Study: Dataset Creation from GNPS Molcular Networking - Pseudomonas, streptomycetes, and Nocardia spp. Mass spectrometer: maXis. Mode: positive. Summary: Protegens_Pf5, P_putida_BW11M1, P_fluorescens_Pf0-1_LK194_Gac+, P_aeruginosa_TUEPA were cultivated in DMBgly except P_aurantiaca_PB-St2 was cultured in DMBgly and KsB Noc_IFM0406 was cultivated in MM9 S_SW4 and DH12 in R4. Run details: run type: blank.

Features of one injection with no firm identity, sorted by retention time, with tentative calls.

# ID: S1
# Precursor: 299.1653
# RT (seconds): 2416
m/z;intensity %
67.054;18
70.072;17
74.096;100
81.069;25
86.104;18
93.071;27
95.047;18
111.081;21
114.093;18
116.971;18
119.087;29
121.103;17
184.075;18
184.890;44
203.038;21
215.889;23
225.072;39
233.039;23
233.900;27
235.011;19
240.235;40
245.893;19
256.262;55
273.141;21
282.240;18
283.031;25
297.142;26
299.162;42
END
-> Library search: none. Formula: undetermined. Low-mass fragments fit 93.071 C7H9+, 74.096 C4H12N+, 67.054 C5H7+.

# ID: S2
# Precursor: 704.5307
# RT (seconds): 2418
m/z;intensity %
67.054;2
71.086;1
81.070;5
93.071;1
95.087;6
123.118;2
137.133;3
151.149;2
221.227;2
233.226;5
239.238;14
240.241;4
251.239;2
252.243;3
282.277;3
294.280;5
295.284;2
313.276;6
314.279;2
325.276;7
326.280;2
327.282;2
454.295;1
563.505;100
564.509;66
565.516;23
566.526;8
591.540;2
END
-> Ion formula probably C38H74NO10+. This spectrum alone may not be enough to confirm it. Confidence 0.56.
Fragment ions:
  m/z 81.070 C6H9+
  m/z 95.087 C7H11+
  m/z 233.226 C17H29+
  m/z 239.238 C16H31O+
  m/z 294.280 C19H36NO+
  m/z 325.276 C20H37O3+
  m/z 563.505 C36H67O4+ loss of C2H7NO6

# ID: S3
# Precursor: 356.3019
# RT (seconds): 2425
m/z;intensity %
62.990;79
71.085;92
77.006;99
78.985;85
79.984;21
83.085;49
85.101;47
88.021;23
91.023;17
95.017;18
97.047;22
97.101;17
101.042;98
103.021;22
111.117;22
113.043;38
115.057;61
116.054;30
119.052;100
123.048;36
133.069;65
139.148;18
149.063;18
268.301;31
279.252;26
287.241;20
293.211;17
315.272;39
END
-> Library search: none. Formula: undetermined. Low-mass fragments fit 139.148 C10H19+, 111.117 C8H15+, 97.101 C7H13+, 85.101 C6H13+, 83.085 C6H11+, 71.085 C5H11+.

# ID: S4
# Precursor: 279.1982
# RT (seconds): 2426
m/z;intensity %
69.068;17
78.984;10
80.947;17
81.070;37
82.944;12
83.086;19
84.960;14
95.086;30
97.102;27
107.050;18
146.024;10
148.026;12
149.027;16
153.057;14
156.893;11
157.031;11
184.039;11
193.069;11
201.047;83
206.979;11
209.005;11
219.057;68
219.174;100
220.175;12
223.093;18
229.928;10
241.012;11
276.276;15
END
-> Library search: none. Formula: undetermined. Low-mass fragments fit 97.102 C7H13+.

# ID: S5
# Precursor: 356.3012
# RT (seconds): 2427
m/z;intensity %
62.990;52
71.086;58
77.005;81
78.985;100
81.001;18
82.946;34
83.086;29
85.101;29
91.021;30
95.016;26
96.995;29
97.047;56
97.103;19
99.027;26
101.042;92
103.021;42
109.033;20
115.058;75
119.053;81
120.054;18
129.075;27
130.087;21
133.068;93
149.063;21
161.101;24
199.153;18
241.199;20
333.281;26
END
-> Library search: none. Formula: undetermined. Low-mass fragments fit 130.087 C6H12NO2+, 85.101 C6H13+, 83.086 C6H11+, 71.086 C5H11+.

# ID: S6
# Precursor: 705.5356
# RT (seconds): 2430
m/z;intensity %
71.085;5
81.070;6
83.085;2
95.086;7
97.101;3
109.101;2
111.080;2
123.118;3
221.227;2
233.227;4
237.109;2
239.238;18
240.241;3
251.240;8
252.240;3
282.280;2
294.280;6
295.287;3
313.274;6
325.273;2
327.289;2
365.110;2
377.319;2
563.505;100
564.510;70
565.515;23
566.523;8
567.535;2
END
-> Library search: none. Formula: undetermined. Low-mass fragments fit 95.086 C7H11+, 81.070 C6H9+.

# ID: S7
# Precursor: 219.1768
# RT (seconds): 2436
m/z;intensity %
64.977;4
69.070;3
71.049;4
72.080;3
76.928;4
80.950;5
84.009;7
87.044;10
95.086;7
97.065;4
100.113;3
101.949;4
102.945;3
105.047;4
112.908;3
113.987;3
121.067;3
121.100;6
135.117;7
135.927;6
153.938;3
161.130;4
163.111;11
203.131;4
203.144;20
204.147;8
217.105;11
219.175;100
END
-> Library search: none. Formula: undetermined.

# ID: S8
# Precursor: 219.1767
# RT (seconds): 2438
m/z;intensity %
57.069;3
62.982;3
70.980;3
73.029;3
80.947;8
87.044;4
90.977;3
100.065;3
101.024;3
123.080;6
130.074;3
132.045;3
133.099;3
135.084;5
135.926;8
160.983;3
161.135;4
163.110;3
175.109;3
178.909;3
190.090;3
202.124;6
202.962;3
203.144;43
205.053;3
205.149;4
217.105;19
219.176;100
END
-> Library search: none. Formula: undetermined. Low-mass fragments fit 57.069 C4H9+.

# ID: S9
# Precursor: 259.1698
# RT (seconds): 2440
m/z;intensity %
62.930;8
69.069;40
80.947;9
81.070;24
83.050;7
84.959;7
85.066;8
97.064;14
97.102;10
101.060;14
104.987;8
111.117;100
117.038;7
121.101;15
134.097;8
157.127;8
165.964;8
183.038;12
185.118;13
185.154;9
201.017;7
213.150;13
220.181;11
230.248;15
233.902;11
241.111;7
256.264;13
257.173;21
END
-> Ion formula probably C17H23O2+. Confidence 0.59.
Fragment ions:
  m/z 69.069 C5H9+ loss of C12H14O2
  m/z 81.070 C6H9+ loss of C11H14O2
  m/z 83.050 C5H7O+ loss of C12H16O
  m/z 85.066 C5H9O+ loss of C12H14O
  m/z 97.064 C6H9O+ loss of C11H14O
  m/z 97.102 C7H13+ loss of C10H10O2
  m/z 101.060 C5H9O2+ loss of C12H14
  m/z 111.117 C8H15+ loss of C9H8O2
  m/z 121.101 C9H13+ loss of C8H10O2

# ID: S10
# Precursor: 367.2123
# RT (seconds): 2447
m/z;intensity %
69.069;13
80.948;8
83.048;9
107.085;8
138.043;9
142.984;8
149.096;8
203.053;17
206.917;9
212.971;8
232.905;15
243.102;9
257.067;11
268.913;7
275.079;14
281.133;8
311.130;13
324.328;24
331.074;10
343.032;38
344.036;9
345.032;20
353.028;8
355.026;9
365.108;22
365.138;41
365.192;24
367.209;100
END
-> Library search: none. Formula: undetermined. Low-mass fragments fit 107.085 C8H11+.

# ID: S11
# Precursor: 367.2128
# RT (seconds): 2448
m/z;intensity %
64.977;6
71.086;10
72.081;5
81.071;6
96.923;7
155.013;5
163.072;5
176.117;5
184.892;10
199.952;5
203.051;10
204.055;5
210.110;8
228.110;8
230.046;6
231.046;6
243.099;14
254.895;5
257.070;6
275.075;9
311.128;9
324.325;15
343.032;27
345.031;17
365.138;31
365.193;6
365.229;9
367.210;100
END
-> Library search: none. Formula: undetermined. Low-mass fragments fit 72.081 C4H10N+, 71.086 C5H11+.

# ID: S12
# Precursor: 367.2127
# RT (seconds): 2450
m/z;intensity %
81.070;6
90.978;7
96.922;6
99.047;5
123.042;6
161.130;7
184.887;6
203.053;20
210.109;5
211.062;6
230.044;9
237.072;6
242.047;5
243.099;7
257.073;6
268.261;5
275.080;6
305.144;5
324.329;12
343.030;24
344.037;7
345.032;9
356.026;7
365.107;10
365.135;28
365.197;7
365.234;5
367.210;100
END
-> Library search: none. Formula: undetermined. Low-mass fragments fit 81.070 C6H9+.

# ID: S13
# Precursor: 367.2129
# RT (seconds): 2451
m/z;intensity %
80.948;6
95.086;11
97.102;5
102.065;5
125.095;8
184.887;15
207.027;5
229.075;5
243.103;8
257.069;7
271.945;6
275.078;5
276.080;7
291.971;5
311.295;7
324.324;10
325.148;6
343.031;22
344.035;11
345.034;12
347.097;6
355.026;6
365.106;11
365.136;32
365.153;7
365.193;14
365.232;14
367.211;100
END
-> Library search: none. Formula: undetermined. Low-mass fragments fit 102.065 C3H8N3O+, 97.102 C7H13+, 95.086 C7H11+.

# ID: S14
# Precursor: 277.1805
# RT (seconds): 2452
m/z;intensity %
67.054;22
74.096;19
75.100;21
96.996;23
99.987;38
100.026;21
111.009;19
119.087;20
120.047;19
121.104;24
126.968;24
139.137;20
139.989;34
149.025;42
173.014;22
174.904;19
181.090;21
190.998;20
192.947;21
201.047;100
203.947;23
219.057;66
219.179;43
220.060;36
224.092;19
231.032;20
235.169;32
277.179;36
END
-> Ion formula probably C17H25O3+. This scan alone may not settle the call. Some main peaks are unassigned, so the spectrum may be mixed.

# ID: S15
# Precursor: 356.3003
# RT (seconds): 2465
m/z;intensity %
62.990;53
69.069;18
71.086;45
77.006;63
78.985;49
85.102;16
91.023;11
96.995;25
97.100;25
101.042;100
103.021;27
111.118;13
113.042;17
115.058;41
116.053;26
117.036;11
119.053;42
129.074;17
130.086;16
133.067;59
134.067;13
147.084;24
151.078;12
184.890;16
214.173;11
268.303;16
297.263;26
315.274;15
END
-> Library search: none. Formula: undetermined. Low-mass fragments fit 111.118 C8H15+, 85.102 C6H13+, 71.086 C5H11+, 69.069 C5H9+.

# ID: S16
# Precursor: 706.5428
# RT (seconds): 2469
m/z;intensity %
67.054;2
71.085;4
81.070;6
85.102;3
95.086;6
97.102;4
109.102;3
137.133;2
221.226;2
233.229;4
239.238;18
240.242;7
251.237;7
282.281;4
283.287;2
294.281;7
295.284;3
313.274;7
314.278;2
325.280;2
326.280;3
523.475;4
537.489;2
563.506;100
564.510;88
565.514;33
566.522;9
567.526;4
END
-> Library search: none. Formula: undetermined. Low-mass fragments fit 95.086 C7H11+, 81.070 C6H9+.

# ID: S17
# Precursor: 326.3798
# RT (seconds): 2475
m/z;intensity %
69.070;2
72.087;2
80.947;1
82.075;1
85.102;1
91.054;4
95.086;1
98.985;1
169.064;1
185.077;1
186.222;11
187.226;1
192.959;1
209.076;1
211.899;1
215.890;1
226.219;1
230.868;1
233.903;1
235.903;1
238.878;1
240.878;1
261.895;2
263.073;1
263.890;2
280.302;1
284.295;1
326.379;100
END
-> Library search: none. Candidate ion formulas, none certain: C22H48N+ (36% of fragment height). Low-mass fragments fit 95.086 C7H11+, 91.054 C7H7+, 85.102 C6H13+, 69.070 C5H9+.

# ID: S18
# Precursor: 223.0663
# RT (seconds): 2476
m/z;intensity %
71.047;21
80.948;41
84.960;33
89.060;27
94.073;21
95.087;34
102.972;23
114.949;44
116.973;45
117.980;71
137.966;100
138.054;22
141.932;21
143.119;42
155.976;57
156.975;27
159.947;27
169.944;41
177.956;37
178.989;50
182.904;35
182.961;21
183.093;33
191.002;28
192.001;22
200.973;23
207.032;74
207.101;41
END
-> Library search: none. Formula: undetermined. Low-mass fragments fit 95.087 C7H11+.

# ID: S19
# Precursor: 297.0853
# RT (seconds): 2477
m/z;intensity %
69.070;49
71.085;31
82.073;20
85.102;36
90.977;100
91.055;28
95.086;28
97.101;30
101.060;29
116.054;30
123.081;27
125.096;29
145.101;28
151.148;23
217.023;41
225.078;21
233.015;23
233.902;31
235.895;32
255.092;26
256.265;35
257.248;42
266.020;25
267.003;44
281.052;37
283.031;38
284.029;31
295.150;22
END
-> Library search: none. Formula: undetermined. Low-mass fragments fit 145.101 C11H13+, 101.060 C5H9O2+, 95.086 C7H11+, 91.055 C7H7+, 85.102 C6H13+, 71.085 C5H11+, 69.070 C5H9+.
